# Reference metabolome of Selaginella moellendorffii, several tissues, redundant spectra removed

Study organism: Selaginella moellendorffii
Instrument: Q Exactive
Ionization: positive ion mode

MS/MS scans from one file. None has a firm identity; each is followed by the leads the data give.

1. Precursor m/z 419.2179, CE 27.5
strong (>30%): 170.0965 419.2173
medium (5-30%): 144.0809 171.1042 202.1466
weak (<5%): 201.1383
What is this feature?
Candidate ion formulas, none certain: C22H31N2O6+ (100% of fragment height). Top candidate: [M+H]+ of C22H30N2O6. Under C22H31N2O6+: fragments: 201.1383 C13H17N2+, 170.0965 C12H12N+, 144.0809 C10H10N+. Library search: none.

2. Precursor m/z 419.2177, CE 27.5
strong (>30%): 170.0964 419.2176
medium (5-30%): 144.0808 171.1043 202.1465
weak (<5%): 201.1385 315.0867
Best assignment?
Candidate ion formulas, none certain: C22H31N2O6+ (88% of fragment height). Top candidate: [M+H]+ of C22H30N2O6. Under C22H31N2O6+: peaks explained: 201.1385 C13H17N2+, 170.0964 C12H12N+, 144.0808 C10H10N+. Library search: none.

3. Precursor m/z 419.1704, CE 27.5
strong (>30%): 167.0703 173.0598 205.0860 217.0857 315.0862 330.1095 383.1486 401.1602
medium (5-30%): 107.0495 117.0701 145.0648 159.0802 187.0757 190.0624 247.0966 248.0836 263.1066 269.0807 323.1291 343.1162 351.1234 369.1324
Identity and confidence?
[M+H]+ of C22H26O8; best candidate, uncertain: syringaresinol, COc1cc(C2OCC3C(c4cc(OC)c(O)c(OC)c4)OCC23)cc(OC)c1O. Confidence 0.65.
Fragment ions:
  m/z 401.1602 C22H25O7+
  m/z 383.1486 C22H23O6+
  m/z 351.1234 C21H19O5+
  m/z 330.1095 C18H18O6+•
  m/z 323.1291 C20H19O4+
  m/z 315.0862 C17H15O6+
  m/z 269.0807 C16H13O4+
  m/z 247.0966 C14H15O4+
  m/z 217.0857 C13H13O3+
  m/z 205.0860 C12H13O3+
  m/z 190.0624 C11H10O3+•
  m/z 187.0757 C12H11O2+
  m/z 173.0598 C11H9O2+
  m/z 167.0703 C9H11O3+
  m/z 159.0802 C11H11O+
  m/z 145.0648 C10H9O+
  m/z 117.0701 C9H9+
  m/z 107.0495 C7H7O+
Candidates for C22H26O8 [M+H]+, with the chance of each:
  syringaresinol, COc1cc(C2OCC3C(c4cc(OC)c(O)c(OC)c4)OCC23)cc(OC)c1O (0.65)
  none of these (0.35)

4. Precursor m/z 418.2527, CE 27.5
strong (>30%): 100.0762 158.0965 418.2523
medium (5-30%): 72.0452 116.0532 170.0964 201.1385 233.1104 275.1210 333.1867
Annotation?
Candidate ion formulas, none certain: C23H36N3O2S+ (84% of fragment height). Top candidate: [M+H]+ of C23H35N3O2S. Under C23H36N3O2S+: peaks explained: 275.1210 C15H19N2OS+, 233.1104 C13H17N2S+, 201.1385 C13H17N2+, 170.0964 C12H12N+, 158.0965 C11H12N+, 116.0532 C5H10NS+, 100.0762 C5H10NO+, 72.0452 C3H6NO+. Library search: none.

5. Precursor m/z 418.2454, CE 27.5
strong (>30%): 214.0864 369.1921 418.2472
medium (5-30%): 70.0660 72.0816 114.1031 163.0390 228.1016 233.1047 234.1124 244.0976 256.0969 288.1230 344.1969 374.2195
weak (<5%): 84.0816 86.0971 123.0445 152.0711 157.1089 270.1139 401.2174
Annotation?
Tentative composition C21H32N5O4+. Confidence 0.60.
Fragment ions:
  m/z 418.2472 C21H32N5O4+ precursor
  m/z 374.2195 C19H28N5O3+
  m/z 369.1921 C20H25N4O3+
  m/z 344.1969 C19H26N3O3+
  m/z 288.1230 C16H18NO4+
  m/z 270.1139 C16H16NO3+
  m/z 256.0969 C15H14NO3+
  m/z 244.0976 C14H14NO3+
  m/z 234.1124 C13H16NO3+
  m/z 228.1016 C14H14NO2+
  m/z 214.0864 C13H12NO2+
  m/z 163.0390 C9H7O3+
  m/z 157.1089 C6H13N4O+
  m/z 152.0711 C8H10NO2+
  m/z 123.0445 C7H7O2+
  m/z 114.1031 C5H12N3+
  m/z 86.0971 C5H12N+
  m/z 84.0816 C5H10N+
  m/z 72.0816 C4H10N+
  m/z 70.0660 C4H8N+

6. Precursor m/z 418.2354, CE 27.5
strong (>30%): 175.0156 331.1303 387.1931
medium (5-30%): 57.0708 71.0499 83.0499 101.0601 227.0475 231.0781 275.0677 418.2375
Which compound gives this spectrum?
Losses from the precursor: CH5N to 387.1931. Candidate ion formulas, none certain: C20H37NO6P+ (79% of fragment height). Top candidate: [M+H]+ of C20H36NO6P. Under C20H37NO6P+: fragments: 387.1931 C19H32O6P+, 331.1303 C15H24O6P+, 275.0677 C11H16O6P+, 231.0781 C10H16O4P+, 227.0475 C10H12O4P+, 175.0156 C6H8O4P+, 101.0601 C5H9O2+, 83.0499 C5H7O+, 71.0499 C4H7O+, 57.0708 C4H9+. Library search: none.

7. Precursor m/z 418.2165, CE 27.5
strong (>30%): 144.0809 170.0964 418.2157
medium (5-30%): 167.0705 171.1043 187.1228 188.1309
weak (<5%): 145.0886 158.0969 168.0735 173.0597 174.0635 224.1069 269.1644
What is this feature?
By mass alone: 170.0964 C12H12N+, 144.0809 C10H10N+. Candidate ion formulas, none certain: C22H32N3O3S+ (87% of fragment height). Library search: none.

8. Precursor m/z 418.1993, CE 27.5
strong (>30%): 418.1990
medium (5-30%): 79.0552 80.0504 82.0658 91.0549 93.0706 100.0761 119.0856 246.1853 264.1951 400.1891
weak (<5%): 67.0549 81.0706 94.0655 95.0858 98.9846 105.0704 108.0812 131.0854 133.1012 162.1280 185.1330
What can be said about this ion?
Losses from the precursor: H2O to 400.1891. By mass alone: 162.1280 C11H16N+, 133.1012 C10H13+, 131.0854 C10H11+, 119.0856 C9H11+, 108.0812 C7H10N+, 105.0704 C8H9+, 100.0761 C5H10NO+, 95.0858 C7H11+, 94.0655 C6H8N+, 93.0706 C7H9+, 91.0549 C7H7+, 82.0658 C5H8N+, 67.0549 C5H7+. No confident formula. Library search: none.

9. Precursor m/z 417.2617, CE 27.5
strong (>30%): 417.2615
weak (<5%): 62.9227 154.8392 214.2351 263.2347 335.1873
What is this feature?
Likely formula C23H38O5 ([M+Na]+, ion C23H38NaO5+).

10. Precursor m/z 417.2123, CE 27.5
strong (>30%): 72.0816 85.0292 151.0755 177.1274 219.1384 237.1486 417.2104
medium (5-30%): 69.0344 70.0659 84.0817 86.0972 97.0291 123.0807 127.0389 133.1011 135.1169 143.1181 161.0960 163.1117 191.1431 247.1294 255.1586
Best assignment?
Losses from the precursor: C6H10O5 to 255.1586, C6H12O6 to 237.1486. By mass alone: 163.1117 C11H15O+, 161.0960 C11H13O+, 143.1181 C7H15N2O+, 135.1169 C10H15+, 133.1011 C10H13+, 127.0389 C6H7O3+, 123.0807 C8H11O+, 97.0291 C5H5O2+. No confident formula. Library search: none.

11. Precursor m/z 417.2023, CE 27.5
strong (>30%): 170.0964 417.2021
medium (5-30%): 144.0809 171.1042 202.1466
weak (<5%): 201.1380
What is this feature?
Candidate ion formulas, none certain: C22H29N2O6+ (93% of fragment height). Top candidate: [M+H]+ of C22H28N2O6. Under C22H29N2O6+: assigned ions: 170.0964 C12H12N+, 144.0809 C10H10N+. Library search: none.

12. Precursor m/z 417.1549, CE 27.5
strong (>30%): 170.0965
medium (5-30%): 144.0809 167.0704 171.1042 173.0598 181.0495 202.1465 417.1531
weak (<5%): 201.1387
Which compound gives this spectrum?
By mass alone: 170.0965 C12H12N+, 144.0809 C10H10N+. No confident formula. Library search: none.

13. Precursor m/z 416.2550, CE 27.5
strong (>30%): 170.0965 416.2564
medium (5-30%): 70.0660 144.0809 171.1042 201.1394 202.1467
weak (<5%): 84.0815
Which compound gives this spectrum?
Tentative composition C23H34N3O4+. Confidence 0.51.
Fragment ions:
  m/z 416.2564 C23H34N3O4+ precursor
  m/z 202.1467 C13H18N2+•
  m/z 201.1394 C13H17N2+
  m/z 171.1042 C12H13N+•
  m/z 170.0965 C12H12N+
  m/z 144.0809 C10H10N+
  m/z 70.0660 C4H8N+

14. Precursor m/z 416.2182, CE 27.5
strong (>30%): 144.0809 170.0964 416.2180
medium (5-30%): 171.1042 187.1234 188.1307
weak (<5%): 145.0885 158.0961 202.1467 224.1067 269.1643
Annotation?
Candidate ion formulas, none certain: C22H30N3O5+ (87% of fragment height). Top candidate: [M+H]+ of C22H29N3O5. Under C22H30N3O5+: fragments: 187.1234 C12H15N2+, 170.0964 C12H12N+, 158.0961 C11H12N+, 144.0809 C10H10N+. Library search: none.

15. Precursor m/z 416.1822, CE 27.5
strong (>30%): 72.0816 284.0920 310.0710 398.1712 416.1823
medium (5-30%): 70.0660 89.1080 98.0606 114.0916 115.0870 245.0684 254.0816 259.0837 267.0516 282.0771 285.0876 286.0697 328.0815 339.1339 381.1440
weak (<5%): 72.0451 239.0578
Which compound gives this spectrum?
Tentative composition C21H26N3O6+. Confidence 0.89.
Fragment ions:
  m/z 416.1823 C21H26N3O6+ precursor
  m/z 398.1712 C21H24N3O5+
  m/z 381.1440 C21H21N2O5+
  m/z 339.1339 C19H19N2O4+
  m/z 328.0815 C17H14NO6+
  m/z 285.0876 C15H13N2O4+
  m/z 284.0920 C16H14NO4+
  m/z 282.0771 C16H12NO4+
  m/z 259.0837 C14H13NO4+•
  m/z 254.0816 C15H12NO3+
  m/z 115.0870 C5H11N2O+
  m/z 114.0916 C6H12NO+
  m/z 98.0606 C5H8NO+
  m/z 89.1080 C4H13N2+
  m/z 72.0816 C4H10N+
  m/z 72.0451 C3H6NO+
  m/z 70.0660 C4H8N+
